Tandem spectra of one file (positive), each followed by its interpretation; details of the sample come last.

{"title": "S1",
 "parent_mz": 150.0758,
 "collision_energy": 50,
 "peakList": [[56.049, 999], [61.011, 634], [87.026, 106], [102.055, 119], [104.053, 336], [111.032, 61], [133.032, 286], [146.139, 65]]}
Likely formula C5H11NO4 ([M+H]+, ion C5H12NO4+). Much of the strong signal is not assigned to this ion. The spectrum may be mixed. tR 12.4 min.

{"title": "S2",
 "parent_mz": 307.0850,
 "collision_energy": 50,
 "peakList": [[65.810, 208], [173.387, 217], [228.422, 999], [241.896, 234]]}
The ion is C11H16NO9+. The selected precursor is its M+1 isotope peak. tR 12.4 min.

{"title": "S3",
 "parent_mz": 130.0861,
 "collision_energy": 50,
 "peakList": [[56.050, 65, "C3H6N+"], [84.044, 389, "C4H6NO+"], [84.081, 999, "C5H10N+"], [130.086, 270, "C6H12NO2+ precursor"]]}
[M+H]+ of C6H11NO2; best candidate, uncertain: Pipecolic acid, O=C(O)C1CCCCN1. Likely class: Carboxylic acids and derivatives. tR 12.5 min.
Possible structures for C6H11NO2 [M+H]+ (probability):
  Pipecolic acid, O=C(O)C1CCCCN1, p=70%
  not listed, p=30%

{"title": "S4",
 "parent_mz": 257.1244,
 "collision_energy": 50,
 "peakList": [[70.065, 199, "C4H8N+"], [98.060, 284, "C5H8NO+"], [98.096, 999, "C6H12N+"], [110.071, 277, "C5H8N3+"]]}
Likely formula C10H16N4O4 ([M+H]+, ion C10H17N4O4+). Likely class: Carboxylic acids and derivatives. A better scan would help confirm this. The spectrum may be mixed. tR 12.5 min.
Possible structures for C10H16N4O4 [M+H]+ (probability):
  Histidylthreonine, CC(O)C(NC(=O)C(N)Cc1c[nH]cn1)C(=O)O, p=38%
  Thr-His, CC(O)C(N)C(=O)NC(Cc1cnc[nH]1)C(=O)O, p=6%
  not listed, p=56%

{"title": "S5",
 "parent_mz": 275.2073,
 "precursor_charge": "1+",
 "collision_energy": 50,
 "peakList": [[74.590, 129], [84.081, 999, "C5H10N+"], [98.097, 187, "C6H12N+"], [130.398, 147], [228.418, 360]]}
Likely formula C12H26N4O3 ([M+H]+, ion C12H27N4O3+). Likely class: Carboxylic acids and derivatives. tR 12.5 min.

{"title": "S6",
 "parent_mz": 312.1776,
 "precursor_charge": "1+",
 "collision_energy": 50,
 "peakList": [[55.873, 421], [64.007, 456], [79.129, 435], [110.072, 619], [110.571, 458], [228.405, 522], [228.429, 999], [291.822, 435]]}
Tentative composition C12H22N7O3+. A better scan would help confirm this. Much of the strong signal is not assigned to this ion. tR 12.6 min.

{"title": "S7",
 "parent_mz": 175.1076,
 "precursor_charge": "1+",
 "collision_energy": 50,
 "peakList": [[46.460, 166], [49.178, 176], [70.065, 999, "C4H8N+"], [84.081, 336, "C5H10N+"], [96.712, 224], [112.076, 480, "C6H10NO+"], [120.602, 185], [128.727, 188]]}
The ion is C7H15N2O3+. Likely class: Carboxylic acids and derivatives. tR 12.8 min.
Possible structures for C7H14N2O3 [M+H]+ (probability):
  N-epsilon-Formyl-L-lysine, NC(CCCCNC=O)C(=O)O, p=14%
  not listed, p=86%

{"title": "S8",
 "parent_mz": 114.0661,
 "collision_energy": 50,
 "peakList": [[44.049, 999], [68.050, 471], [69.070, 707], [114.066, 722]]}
Likely formula C4H7N3O ([M+H]+, ion C4H8N3O+). The spectrum may be mixed. tR 12.8 min.

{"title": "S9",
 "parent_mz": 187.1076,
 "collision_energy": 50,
 "peakList": [[52.553, 285], [70.065, 999, "C4H8N+"], [145.768, 274], [150.143, 299]]}
Likely formula C8H14N2O3 ([M+H]+, ion C8H15N2O3+). A better scan would help confirm this. tR 12.8 min.

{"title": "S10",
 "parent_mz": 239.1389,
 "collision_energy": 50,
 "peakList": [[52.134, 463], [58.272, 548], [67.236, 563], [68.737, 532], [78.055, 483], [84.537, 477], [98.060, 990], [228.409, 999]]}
The ion is C12H19N2O3+. A better scan would help confirm this. Much of the strong signal is not assigned to this ion. tR 12.8 min.

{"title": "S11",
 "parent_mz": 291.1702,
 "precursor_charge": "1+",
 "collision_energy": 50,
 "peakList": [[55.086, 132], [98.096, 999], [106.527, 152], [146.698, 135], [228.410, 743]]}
The ion is C16H23N2O3+. A better scan would help confirm this. Much of the strong signal is not assigned to this ion. The spectrum may be mixed. tR 12.8 min.

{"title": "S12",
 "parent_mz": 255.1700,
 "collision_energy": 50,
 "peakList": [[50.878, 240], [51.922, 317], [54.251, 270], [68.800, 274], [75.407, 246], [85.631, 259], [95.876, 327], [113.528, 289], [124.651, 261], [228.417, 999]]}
Tentative composition C13H23N2O3+. A better scan would help confirm this. Much of the strong signal is not assigned to this ion. tR 12.9 min.

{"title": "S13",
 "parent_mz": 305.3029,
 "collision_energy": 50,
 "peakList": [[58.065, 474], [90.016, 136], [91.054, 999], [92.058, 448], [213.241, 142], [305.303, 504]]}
Benzododecinium, CCCCCCCCCCCC[N+](C)(C)Cc1ccccc1 or a close isomer (C21H38N, [M]+). Likely class: Benzene and substituted derivatives. The selected precursor is its M+1 isotope peak. tR 12.9 min.

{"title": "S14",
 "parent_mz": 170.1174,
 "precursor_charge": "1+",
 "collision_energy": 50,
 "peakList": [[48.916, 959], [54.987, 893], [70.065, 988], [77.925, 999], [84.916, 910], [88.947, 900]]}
Tentative composition C9H16NO2+. Much of the strong signal is not assigned to this ion. tR 13.0 min.

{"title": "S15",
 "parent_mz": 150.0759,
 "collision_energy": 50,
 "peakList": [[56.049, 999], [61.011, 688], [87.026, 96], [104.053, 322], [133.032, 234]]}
Likely formula C5H11NO4 ([M+H]+, ion C5H12NO4+). Much of the strong signal is not assigned to this ion. The spectrum may be mixed. tR 13.0 min.

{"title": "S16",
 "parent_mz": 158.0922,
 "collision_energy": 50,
 "peakList": [[45.929, 120], [69.070, 128, "C5H9+"], [70.065, 620, "C4H8N+"], [112.087, 266, "C5H10N3+"], [112.112, 999], [116.071, 136, "C5H10NO2+"], [158.093, 328, "C6H12N3O2+ precursor"]]}
Likely formula C6H11N3O2 ([M+H]+, ion C6H12N3O2+). Likely class: Carboxylic acids and derivatives. The spectrum may be mixed. tR 13.0 min.

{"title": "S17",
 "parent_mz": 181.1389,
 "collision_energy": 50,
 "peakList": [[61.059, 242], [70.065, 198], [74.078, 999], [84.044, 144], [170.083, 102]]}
No confident match or formula. tR 13.1 min.

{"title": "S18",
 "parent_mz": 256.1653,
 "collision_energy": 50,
 "peakList": [[84.081, 691, "C5H10N+"], [112.075, 999, "C6H10NO+"], [159.193, 662], [170.100, 586], [197.128, 819, "C10H17N2O2+"], [206.906, 586], [211.145, 933, "C11H19N2O2+"], [238.129, 591]]}
Tentative composition C12H22N3O3+. A better scan would help confirm this. tR 13.1 min.

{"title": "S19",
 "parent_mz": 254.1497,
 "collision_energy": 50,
 "peakList": [[70.065, 999, "C4H8N+"], [112.076, 592, "C6H10NO+"], [209.056, 691], [209.128, 833, "C11H17N2O2+"], [228.257, 643]]}
The ion is C12H20N3O3+. Likely class: Carboxylic acids and derivatives. A better scan would help confirm this. tR 13.1 min.

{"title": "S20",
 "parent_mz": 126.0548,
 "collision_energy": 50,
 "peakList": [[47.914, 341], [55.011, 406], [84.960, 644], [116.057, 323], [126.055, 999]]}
The ion is C6H8NO2+. A better scan would help confirm this. Much of the strong signal is not assigned to this ion. The spectrum may be mixed. tR 13.1 min.

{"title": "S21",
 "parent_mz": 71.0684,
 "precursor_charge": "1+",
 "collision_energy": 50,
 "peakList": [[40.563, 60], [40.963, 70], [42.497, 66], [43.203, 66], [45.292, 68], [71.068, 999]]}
The ion is C4H8N+. The selected precursor is its M+1 isotope peak. tR 13.2 min.

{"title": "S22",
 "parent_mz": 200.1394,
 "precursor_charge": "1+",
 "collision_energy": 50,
 "peakList": [[72.081, 678, "C4H10N+"], [84.080, 823, "C5H10N+"], [99.055, 775, "C4H7N2O+"], [183.111, 999]]}
Tentative composition C9H18N3O2+. This ion alone may not settle the call. tR 13.3 min.

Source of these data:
Sample origin: Escherichia coli
Instrument: Thermo Orbitrap Exploris 240
Dose: 4x MIC
Strain: clinical isolate
Material: culture supernatant
Time: 4 h
Project: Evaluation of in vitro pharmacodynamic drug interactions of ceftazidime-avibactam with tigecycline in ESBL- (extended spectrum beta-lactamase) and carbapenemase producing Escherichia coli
